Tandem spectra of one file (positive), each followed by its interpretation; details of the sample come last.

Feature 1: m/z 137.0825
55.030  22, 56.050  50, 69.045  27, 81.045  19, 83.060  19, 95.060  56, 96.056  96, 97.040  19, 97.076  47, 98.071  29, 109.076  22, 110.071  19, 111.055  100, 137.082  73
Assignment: The ion is C6H9N4+. (p = 0.96). tR 7.1 min.
Fragment ions: 137.082: C6H9N4+ (precursor); 110.071: C5H8N3+ (HCN lost); 98.071: C4H8N3+ (C2HN lost); 97.076: C5H9N2+ (CN2 lost); 96.056: C4H6N3+ (C2H3N lost); 95.060: C5H7N2+ (CH2N2 lost); 83.060: C4H7N2+ (C2H2N2 lost); 81.045: C4H5N2+ (C2H4N2 lost); 69.045: C3H5N2+ (C3H4N2 lost); 56.050: C3H6N+ (C3H3N3 lost); 55.030: C2H3N2+ (C4H6N2 lost)

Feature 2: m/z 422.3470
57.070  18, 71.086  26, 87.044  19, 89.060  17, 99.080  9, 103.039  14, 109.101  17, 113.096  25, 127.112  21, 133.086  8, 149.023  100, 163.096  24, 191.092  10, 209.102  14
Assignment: Likely formula C22H44O6 ([M+NH4]+, ion C22H48NO6+). (p = 0.86). tR 6.6 min.
Fragment ions: 209.102: C8H17O6+; 191.092: C8H15O5+; 163.096: C7H15O4+; 127.112: C8H15O+; 113.096: C7H13O+; 109.101: C8H13+; 103.039: C4H7O3+; 99.080: C6H11O+; 87.044: C4H7O2+; 71.086: C5H11+; 57.070: C4H9+

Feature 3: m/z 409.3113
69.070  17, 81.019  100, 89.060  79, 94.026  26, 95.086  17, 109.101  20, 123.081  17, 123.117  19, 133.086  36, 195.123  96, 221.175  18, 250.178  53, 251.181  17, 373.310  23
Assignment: Low-mass fragments fit 133.086 C6H13O3+, 109.101 C8H13+, 95.086 C7H11+, 89.060 C4H9O2+, 69.070 C5H9+. Possible markers: 133.086 (polyethylene glycol unit), 89.060 (polyethylene glycol unit). tR 7.1 min.

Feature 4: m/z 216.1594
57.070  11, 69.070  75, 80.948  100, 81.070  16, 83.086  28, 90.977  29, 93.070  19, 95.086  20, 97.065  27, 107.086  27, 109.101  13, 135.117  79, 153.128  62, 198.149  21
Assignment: The ion is C11H22NO3+. (p = 1.00). tR 6.5 min.
Fragment ions: 198.149: C11H20NO2+ (H2O lost); 153.128: C10H17O+ (CH5NO2 lost); 135.117: C10H15+ (CH7NO3 lost); 109.101: C8H13+ (C3H9NO3 lost); 107.086: C8H11+ (C3H11NO3 lost); 97.065: C6H9O+ (C5H13NO2 lost); 95.086: C7H11+ (C4H11NO3 lost); 93.070: C7H9+ (C4H13NO3 lost); 83.086: C6H11+ (C5H11NO3 lost); 81.070: C6H9+ (C5H13NO3 lost); 69.070: C5H9+ (C6H13NO3 lost); 57.070: C4H9+ (C7H13NO3 lost)

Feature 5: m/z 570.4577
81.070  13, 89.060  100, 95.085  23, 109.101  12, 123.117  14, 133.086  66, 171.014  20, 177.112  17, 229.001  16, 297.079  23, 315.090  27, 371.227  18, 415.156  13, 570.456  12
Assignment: Tentative composition C29H64NO9+. (p = 0.58). tR 7.0 min.
Fragment ions: 570.456: C29H64NO9+ (precursor); 371.227: C16H35O9+ (C13H29N lost); 177.112: C8H17O4+; 171.014: C3H7O8+; 133.086: C6H13O3+; 109.101: C8H13+; 95.085: C7H11+; 89.060: C4H9O2+; 81.070: C6H9+

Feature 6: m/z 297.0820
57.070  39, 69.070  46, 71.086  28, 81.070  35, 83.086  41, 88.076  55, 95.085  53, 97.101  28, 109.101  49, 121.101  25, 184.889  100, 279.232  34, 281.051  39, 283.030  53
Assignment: Low-mass fragments fit 95.085 C7H11+, 88.076 C4H10NO+, 83.086 C6H11+, 81.070 C6H9+, 71.086 C5H11+, 69.070 C5H9+, 57.070 C4H9+. tR 6.4 min.

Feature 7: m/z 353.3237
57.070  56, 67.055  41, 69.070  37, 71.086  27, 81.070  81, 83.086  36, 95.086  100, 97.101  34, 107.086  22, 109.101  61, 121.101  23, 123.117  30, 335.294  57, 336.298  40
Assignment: Losses from the precursor: NH3 to 336.298. Low-mass fragments fit 109.101 C8H13+, 107.086 C8H11+, 97.101 C7H13+, 95.086 C7H11+, 83.086 C6H11+, 81.070 C6H9+, 71.086 C5H11+, 69.070 C5H9+, 67.055 C5H7+, 57.070 C4H9+. tR 6.5 min.

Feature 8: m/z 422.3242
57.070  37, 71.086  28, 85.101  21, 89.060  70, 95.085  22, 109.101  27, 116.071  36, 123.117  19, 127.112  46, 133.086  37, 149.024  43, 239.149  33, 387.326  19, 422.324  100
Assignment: Tentative composition C23H45NNaO4+. This ion alone may not settle the call. (p = 0.77). tR 7.2 min.
Fragment ions: 422.324: C23H45NNaO4+ (precursor); 127.112: C8H15O+; 116.071: C5H10NO2+; 109.101: C8H13+; 95.085: C7H11+; 85.101: C6H13+; 71.086: C5H11+; 57.070: C4H9+

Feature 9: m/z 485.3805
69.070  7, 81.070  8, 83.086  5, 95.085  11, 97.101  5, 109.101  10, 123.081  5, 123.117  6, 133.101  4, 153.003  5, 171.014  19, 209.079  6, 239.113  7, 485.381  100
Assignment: The ion is C26H54NaO6+. Likely class: Organooxygen compounds. This ion alone may not settle the call. (p = 0.92). tR 7.2 min.
Fragment ions: 485.381: C26H54NaO6+ (precursor); 133.101: C10H13+; 109.101: C8H13+; 97.101: C7H13+; 95.085: C7H11+; 83.086: C6H11+; 81.070: C6H9+; 69.070: C5H9+

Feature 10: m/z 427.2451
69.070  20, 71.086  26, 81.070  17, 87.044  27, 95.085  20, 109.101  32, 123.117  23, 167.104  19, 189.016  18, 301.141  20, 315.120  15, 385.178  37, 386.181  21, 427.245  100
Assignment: Likely formula C24H36O5 ([M+Na]+, ion C24H36NaO5+). Likely class: Benzene and substituted derivatives. A better scan would help confirm this. (p = 0.91). tR 6.6 min.
Fragment ions: 427.245: C24H36NaO5+ (precursor); 315.120: C16H20NaO5+ (C8H16 lost); 301.141: C16H22NaO4+ (C8H14O lost); 189.016: C8H6NaO4+; 167.104: C8H16NaO2+; 109.101: C8H13+; 95.085: C7H11+; 87.044: C4H7O2+; 81.070: C6H9+; 71.086: C5H11+; 69.070: C5H9+
Chance of each structure for C24H36O5 [M+Na]+: CCCCC(CC)COC(=O)c1ccccc1C(=O)OCC(CC)CCC(C)=O (in silico), p=0.08; 2-O-octanoyl 1-O-octyl benzene-1,2-dicarboxylate, CCCCCCCCOC(=O)c1ccccc1C(=O)OC(=O)CCCCCCC, p=0.04; something else, p=0.88

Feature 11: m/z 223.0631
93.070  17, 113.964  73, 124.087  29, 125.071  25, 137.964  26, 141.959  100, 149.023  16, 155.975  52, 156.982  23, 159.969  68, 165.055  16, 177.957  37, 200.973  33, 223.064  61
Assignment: Likely inorganic or metal-containing ion. (p = 0.80). tR 6.4 min.

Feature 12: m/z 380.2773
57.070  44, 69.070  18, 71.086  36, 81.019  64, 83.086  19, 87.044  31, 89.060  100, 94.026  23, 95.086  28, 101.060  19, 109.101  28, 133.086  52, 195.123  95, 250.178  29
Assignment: Tentative composition C20H39NNaO4+. (p = 0.80). tR 6.5 min.
Fragment ions: 250.178: C13H25NNaO2+ (C7H14O2 lost); 109.101: C8H13+; 101.060: C5H9O2+; 95.086: C7H11+; 94.026: C3H5NNaO+; 87.044: C4H7O2+; 83.086: C6H11+; 81.019: CH5O4+; 71.086: C5H11+; 69.070: C5H9+; 57.070: C4H9+

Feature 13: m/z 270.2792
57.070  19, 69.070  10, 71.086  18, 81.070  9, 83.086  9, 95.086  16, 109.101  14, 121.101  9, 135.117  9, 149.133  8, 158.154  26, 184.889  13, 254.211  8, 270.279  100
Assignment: Tentative composition C17H36NO+. (p = 0.83). tR 6.9 min.
Fragment ions: 270.279: C17H36NO+ (precursor); 158.154: C9H20NO+ (C8H16 lost); 135.117: C10H15+ (C7H21NO lost); 109.101: C8H13+ (C9H23NO lost); 95.086: C7H11+ (C10H25NO lost); 83.086: C6H11+ (C11H25NO lost); 81.070: C6H9+ (C11H27NO lost); 71.086: C5H11+ (C12H25NO lost); 69.070: C5H9+; 57.070: C4H9+

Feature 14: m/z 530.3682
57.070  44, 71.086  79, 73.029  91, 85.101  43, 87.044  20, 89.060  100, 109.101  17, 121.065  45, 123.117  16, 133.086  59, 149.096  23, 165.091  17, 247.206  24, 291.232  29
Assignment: Likely formula C28H48O8 ([M+NH4]+, ion C28H52NO8+). (p = 0.82). tR 6.4 min.
Fragment ions: 291.232: C19H31O2+; 247.206: C17H27O+; 165.091: C10H13O2+; 149.096: C10H13O+; 121.065: C8H9O+; 109.101: C8H13+; 87.044: C4H7O2+; 85.101: C6H13+; 73.029: C3H5O2+; 71.086: C5H11+; 57.070: C4H9+

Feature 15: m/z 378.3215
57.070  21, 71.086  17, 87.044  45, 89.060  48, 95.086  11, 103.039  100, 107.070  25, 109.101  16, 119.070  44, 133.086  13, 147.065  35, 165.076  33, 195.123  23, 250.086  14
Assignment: Tentative formulas, best first: C20H44NO5+, score 0.81. Top candidate: [M+NH4]+ of C20H40O5. If C20H44NO5+: main product ions: 195.123 C8H19O5+, 165.076 C6H13O5+, 147.065 C6H11O4+, 119.070 C5H11O3+, 109.101 C8H13+, 107.070 C4H11O3+, 103.039 C4H7O3+, 95.086 C7H11+, 87.044 C4H7O2+, 71.086 C5H11+, 57.070 C4H9+. tR 6.6 min.

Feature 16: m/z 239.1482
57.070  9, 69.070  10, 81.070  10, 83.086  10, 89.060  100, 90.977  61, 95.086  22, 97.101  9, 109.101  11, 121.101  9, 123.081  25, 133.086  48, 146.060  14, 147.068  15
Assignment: Tentative composition C10H23O6+. May be an in-source fragment. (p = 0.81). tR 6.6 min.
Fragment ions: 133.086: C6H13O3+ (C4H10O3 lost); 109.101: C8H13+ (C2H10O6 lost); 97.101: C7H13+ (C3H10O6 lost); 95.086: C7H11+ (C3H12O6 lost); 89.060: C4H9O2+ (C6H14O4 lost); 83.086: C6H11+ (C4H12O6 lost); 81.070: C6H9+ (C4H14O6 lost); 69.070: C5H9+ (C5H14O6 lost); 57.070: C4H9+ (C6H14O6 lost)

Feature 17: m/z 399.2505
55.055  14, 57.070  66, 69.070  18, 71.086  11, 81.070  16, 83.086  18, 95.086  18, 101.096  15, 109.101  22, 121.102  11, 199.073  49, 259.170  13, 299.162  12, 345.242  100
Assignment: The ion is C18H40O7P+. (p = 0.92). tR 7.1 min.
Fragment ions: 299.162: C12H28O6P+ (C6H12O lost); 199.073: C6H16O5P+; 109.101: C8H13+; 101.096: C6H13O+; 95.086: C7H11+; 83.086: C6H11+; 81.070: C6H9+; 71.086: C5H11+; 69.070: C5H9+; 57.070: C4H9+; 55.055: C4H7+

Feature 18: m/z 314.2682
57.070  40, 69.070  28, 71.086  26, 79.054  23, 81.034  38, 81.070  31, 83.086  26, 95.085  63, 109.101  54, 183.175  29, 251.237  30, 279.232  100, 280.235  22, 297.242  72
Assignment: Likely formula C18H32O3 ([M+NH4]+, ion C18H36NO3+). (p = 0.87). tR 6.3 min.
Fragment ions: 297.242: C18H33O3+ (NH3 lost); 279.232: C18H31O2+ (H2O + NH3 lost); 251.237: C17H31O+ (CH5NO2 lost); 183.175: C12H23O+ (C6H13NO2 lost); 109.101: C8H13+; 95.085: C7H11+; 83.086: C6H11+; 81.070: C6H9+; 81.034: C5H5O+; 79.054: C6H7+; 71.086: C5H11+; 69.070: C5H9+; 57.070: C4H9+

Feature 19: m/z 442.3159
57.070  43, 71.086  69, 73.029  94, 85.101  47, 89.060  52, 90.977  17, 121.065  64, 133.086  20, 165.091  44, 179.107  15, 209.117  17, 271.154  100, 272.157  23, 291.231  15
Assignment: Likely formula C24H40O6 ([M+NH4]+, ion C24H44NO6+). (p = 0.87). tR 6.4 min.
Fragment ions: 291.231: C19H31O2+ (C5H13NO4 lost); 271.154: C14H23O5+ (C10H21NO lost); 209.117: C12H17O3+; 179.107: C11H15O2+; 165.091: C10H13O2+; 121.065: C8H9O+; 85.101: C6H13+; 73.029: C3H5O2+; 71.086: C5H11+; 57.070: C4H9+

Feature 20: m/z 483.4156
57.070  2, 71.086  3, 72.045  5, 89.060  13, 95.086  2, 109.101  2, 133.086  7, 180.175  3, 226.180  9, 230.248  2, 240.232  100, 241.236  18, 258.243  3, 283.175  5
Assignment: Tentative formulas, best first: C28H55N2O4+, score 0.65. If C28H55N2O4+: fragment formulas: 240.232 C15H30NO+, 226.180 C13H24NO2+, 72.045 C3H6NO+. tR 6.7 min.

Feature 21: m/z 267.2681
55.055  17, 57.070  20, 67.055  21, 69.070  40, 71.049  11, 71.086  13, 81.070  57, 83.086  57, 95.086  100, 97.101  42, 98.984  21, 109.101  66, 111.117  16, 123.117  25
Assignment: A weak lead: FOH 18:2, C18H34O, [M+H]+. (p = 0.53). tR 6.6 min.
Fragment ions: 111.117: C8H15+ (C10H20O lost); 109.101: C8H13+ (C10H22O lost); 97.101: C7H13+ (C11H22O lost); 95.086: C7H11+ (C11H24O lost); 83.086: C6H11+ (C12H24O lost); 81.070: C6H9+ (C12H26O lost); 71.086: C5H11+ (C13H24O lost); 71.049: C4H7O+ (C14H28 lost); 69.070: C5H9+ (C13H26O lost); 67.055: C5H7+; 57.070: C4H9+; 55.055: C4H7+

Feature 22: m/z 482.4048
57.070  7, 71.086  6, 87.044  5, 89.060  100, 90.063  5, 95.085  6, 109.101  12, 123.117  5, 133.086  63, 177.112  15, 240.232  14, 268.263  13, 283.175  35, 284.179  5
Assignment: Likely formula C25H52O7 ([M+NH4]+, ion C25H56NO7+). (p = 0.83). tR 6.9 min.
Fragment ions: 283.175: C12H27O7+ (C13H29N lost); 240.232: C15H30NO+; 109.101: C8H13+; 95.085: C7H11+; 87.044: C4H7O2+; 71.086: C5H11+; 57.070: C4H9+
Chance of each structure for C25H52O7 [M+NH4]+: CCCCCCCCCCCCCOCCOCCOCCOCCOCCOCCO, p=0.13; CCCCCCCCCCCC(C)OCCOCCOCCOCCOCCOCCO (in silico), p=0.07; something else, p=0.80

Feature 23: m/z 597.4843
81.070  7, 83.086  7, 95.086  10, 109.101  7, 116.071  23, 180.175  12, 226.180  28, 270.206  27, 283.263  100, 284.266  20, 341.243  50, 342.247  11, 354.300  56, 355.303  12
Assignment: Low-mass fragments fit 116.071 C5H10NO2+, 109.101 C8H13+, 95.086 C7H11+, 83.086 C6H11+, 81.070 C6H9+. Tentative formulas, best first: C34H65N2O6+, score 0.34. tR 7.4 min.

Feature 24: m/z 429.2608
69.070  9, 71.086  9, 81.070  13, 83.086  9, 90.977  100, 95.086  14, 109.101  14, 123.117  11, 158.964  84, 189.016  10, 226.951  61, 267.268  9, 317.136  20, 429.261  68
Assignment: Likely formula C24H38O5 ([M+Na]+, ion C24H38NaO5+). Some main peaks are unassigned, so the spectrum may be mixed. tR 6.8 min.

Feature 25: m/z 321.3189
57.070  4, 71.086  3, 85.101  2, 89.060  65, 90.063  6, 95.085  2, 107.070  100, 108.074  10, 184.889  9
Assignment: Low-mass fragments fit 107.070 C4H11O3+, 89.060 C4H9O2+. Possible markers: 89.060 (polyethylene glycol unit). tR 6.7 min.

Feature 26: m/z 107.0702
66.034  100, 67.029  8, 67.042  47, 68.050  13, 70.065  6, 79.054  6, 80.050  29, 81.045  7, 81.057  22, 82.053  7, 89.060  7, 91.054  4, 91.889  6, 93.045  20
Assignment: Low-mass fragments fit 89.060 C4H9O2+, 70.065 C4H8N+. tR 6.8 min.

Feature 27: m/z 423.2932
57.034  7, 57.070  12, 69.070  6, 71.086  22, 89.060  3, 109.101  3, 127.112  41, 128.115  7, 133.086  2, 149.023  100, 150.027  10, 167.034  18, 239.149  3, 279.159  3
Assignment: Likely formula C24H36O5 ([M+NH4]+, ion C24H40NO5+). What was isolated is the M+1 isotope of that ion. (p = 0.84). tR 6.7 min.

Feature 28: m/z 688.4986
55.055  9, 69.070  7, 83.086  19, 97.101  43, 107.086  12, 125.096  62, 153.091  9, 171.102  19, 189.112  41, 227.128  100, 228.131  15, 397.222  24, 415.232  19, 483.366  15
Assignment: Tentative composition C37H70NO10+. tR 7.4 min.
Fragment ions: 415.232: C21H35O8+; 227.128: C12H19O4+; 189.112: C9H17O4+; 171.102: C9H15O3+; 153.091: C9H13O2+; 125.096: C8H13O+; 107.086: C8H11+; 97.101: C7H13+; 83.086: C6H11+; 69.070: C5H9+; 55.055: C4H7+

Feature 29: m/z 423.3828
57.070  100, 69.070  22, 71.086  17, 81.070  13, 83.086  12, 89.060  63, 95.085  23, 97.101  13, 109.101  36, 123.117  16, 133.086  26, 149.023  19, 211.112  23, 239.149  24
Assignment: Likely formula C27H50O3 ([M+H]+, ion C27H51O3+). (p = 0.85). tR 7.3 min.
Fragment ions: 109.101: C8H13+; 97.101: C7H13+; 95.085: C7H11+; 83.086: C6H11+; 81.070: C6H9+; 71.086: C5H11+; 69.070: C5H9+; 57.070: C4H9+

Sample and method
MS platform: Q Exactive
Run type: blank
Project: Schizophrenia and aging study
Keywords: Metabolomics, Stool, LC/MS
